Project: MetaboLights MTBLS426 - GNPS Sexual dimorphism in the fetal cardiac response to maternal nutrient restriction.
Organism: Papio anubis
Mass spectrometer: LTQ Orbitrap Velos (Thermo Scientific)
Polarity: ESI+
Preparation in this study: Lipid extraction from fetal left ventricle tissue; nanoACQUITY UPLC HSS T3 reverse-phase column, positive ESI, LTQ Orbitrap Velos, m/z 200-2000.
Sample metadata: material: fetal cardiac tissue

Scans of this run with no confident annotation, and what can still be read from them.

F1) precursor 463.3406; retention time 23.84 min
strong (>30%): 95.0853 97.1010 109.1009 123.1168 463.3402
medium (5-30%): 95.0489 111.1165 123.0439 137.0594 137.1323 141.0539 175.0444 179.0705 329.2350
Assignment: Tentative composition C28H47O5+.
Peaks: 95.0489: C6H7O+; 95.0853: C7H11+; 97.1010: C7H13+; 109.1009: C8H13+; 111.1165: C8H15+; 123.0439: C7H7O2+; 123.1168: C9H15+; 137.0594: C8H9O2+; 137.1323: C10H17+; 141.0539: C7H9O3+; 179.0705: C10H11O3+; 463.3402: C28H47O5+ precursor

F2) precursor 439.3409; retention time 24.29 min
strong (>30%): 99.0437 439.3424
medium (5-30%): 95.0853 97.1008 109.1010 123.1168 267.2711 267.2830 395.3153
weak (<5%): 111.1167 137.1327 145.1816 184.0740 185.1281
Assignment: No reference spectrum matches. Tentative formulas, best first: C26H47O5+ (score 0.73, explains 67%). If right, neutral C26H46O5, [M+H]+. Assuming C26H47O5+: assigned ions: 395.3153 C24H43O4+, 137.1327 C10H17+, 123.1168 C9H15+, 111.1167 C8H15+, 109.1010 C8H13+, 99.0437 C5H7O2+, 97.1008 C7H13+, 95.0853 C7H11+.

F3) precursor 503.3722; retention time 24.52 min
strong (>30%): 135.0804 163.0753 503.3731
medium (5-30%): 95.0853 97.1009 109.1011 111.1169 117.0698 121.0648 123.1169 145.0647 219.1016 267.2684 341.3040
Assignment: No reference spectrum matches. Tentative formulas, best first: C31H51O5+ (score 0.79, explains 94%). Assuming C31H51O5+: main product ions: 341.3040 C21H41O3+, 267.2684 C18H35O+, 219.1016 C13H15O3+, 163.0753 C10H11O2+, 145.0647 C10H9O+, 135.0804 C9H11O+, 123.1169 C9H15+, 121.0648 C8H9O+, 117.0698 C9H9+, 111.1169 C8H15+, 109.1011 C8H13+, 97.1009 C7H13+, 95.0853 C7H11+.

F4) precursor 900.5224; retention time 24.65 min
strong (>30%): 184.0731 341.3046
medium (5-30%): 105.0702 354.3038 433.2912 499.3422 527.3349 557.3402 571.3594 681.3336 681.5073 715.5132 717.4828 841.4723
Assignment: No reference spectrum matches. Formula: undetermined. Small ions: 105.0702 C8H9+.

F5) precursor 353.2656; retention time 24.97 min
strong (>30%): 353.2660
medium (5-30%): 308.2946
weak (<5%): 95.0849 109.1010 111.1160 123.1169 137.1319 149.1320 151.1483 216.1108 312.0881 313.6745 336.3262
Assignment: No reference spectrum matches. Formula: undetermined. Small ions: 151.1483 C11H19+, 149.1320 C11H17+, 137.1319 C10H17+, 123.1169 C9H15+, 111.1160 C8H15+, 109.1010 C8H13+, 95.0849 C7H11+.

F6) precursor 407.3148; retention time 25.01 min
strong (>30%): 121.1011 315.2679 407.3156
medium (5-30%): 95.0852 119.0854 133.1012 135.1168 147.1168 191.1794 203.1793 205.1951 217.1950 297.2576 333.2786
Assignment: Ion C25H43O4+, likely [M+H]+ of C25H42O4; structure open.
Peaks: 95.0852: C7H11+; 119.0854: C9H11+; 121.1011: C9H13+; 133.1012: C10H13+; 135.1168: C10H15+; 147.1168: C11H15+; 191.1794: C14H23+; 203.1793: C15H23+; 205.1951: C15H25+; 217.1950: C16H25+; 297.2576: C22H33+; 315.2679: C22H35O+ loss of C3H8O3; 333.2786: C22H37O2+ loss of C3H6O2; 407.3156: C25H43O4+ precursor

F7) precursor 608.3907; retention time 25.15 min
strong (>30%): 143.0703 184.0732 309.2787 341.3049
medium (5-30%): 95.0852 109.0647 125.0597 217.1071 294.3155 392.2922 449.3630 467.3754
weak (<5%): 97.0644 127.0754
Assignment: Tentative composition C30H59NO9P+. Class: Glycerophospholipids.
Peaks: 95.0852: C7H11+; 97.0644: C6H9O+; 109.0647: C7H9O+; 125.0597: C7H9O2+; 127.0754: C7H11O2+; 143.0703: C7H11O3+; 184.0732: C5H15NO4P+; 217.1071: C10H17O5+; 294.3155: C20H40N+; 309.2787: C20H37O2+; 341.3049: C21H41O3+; 392.2922: C20H43NO4P+; 449.3630: C28H49O4+; 467.3754: C28H51O5+

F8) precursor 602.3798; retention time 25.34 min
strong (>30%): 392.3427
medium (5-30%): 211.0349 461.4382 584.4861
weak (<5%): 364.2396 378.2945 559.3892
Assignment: Likely the lipid PE 26:3 (C31H56NO8P, [M+H]+). A better scan would help confirm this.

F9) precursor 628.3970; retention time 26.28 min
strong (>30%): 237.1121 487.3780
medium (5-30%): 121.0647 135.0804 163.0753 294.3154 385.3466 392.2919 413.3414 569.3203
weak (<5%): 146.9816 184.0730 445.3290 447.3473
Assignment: Tentatively the lipid PE 28:4 (C33H58NO8P, [M+H]+).
Peaks: 121.0647: C8H9O+; 135.0804: C9H11O+; 163.0753: C10H11O2+; 237.1121: C13H17O4+; 294.3154: C20H40N+; 385.3466: C27H45O+; 392.2919: C20H43NO4P+; 413.3414: C28H45O2+; 445.3290: C28H45O4+; 487.3780: C31H51O4+; 569.3203: C30H50O8P+ loss of C3H9N

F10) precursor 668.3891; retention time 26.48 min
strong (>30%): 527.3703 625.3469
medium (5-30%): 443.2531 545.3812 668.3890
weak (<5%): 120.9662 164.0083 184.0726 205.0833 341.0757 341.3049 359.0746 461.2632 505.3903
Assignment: Tentatively the lipid PE 28:3;O (C33H60NO9P, [M+Na]+). Another ion of the same compound would help confirm this.
Peaks: 527.3703: C31H52NaO5+; 625.3469: C31H55NaO9P+ loss of C2H5N; 668.3890: C33H60NNaO9P+ precursor

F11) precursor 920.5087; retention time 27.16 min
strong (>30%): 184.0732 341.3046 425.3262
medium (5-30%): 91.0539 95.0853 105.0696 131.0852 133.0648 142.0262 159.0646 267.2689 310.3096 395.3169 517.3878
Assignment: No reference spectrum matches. Formula: undetermined. Small ions: 131.0852 C10H11+, 105.0696 C8H9+, 95.0853 C7H11+, 91.0539 C7H7+.

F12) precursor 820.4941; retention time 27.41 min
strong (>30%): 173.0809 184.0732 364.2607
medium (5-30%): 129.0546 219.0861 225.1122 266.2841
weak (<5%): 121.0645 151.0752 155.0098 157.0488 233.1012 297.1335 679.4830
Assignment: Tentative composition C41H75NO13P+.
Peaks: 121.0645: C8H9O+; 129.0546: C6H9O3+; 173.0809: C8H13O4+; 184.0732: C5H15NO4P+; 219.0861: C9H15O6+; 225.1122: C12H17O4+; 266.2841: C18H36N+; 364.2607: C18H39NO4P+

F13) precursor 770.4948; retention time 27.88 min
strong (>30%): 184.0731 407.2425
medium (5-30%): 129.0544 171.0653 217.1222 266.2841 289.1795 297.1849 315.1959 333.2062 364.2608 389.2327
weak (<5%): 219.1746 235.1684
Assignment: Tentative composition C41H73NO10P+.
Peaks: 129.0544: C6H9O3+; 171.0653: C8H11O4+; 184.0731: C5H15NO4P+; 217.1222: C14H17O2+; 266.2841: C18H36N+; 289.1795: C18H25O3+; 297.1849: C20H25O2+; 315.1959: C20H27O3+; 333.2062: C20H29O4+; 364.2608: C18H39NO4P+; 389.2327: C23H33O5+; 407.2425: C23H35O6+

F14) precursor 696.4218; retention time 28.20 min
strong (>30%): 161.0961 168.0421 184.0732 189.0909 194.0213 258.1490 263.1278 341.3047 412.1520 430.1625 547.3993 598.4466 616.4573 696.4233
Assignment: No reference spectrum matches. Tentative formulas, best first: C37H63NO9P+ (score 0.20, explains 100%). Precursor loses HPO3 to 616.4573, H3PO4 to 598.4466.

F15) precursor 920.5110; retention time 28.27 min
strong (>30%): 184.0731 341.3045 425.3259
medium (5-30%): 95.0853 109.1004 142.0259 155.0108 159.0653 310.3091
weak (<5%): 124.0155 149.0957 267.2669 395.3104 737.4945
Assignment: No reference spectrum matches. Formula: undetermined. Small ions: 109.1004 C8H13+, 95.0853 C7H11+.
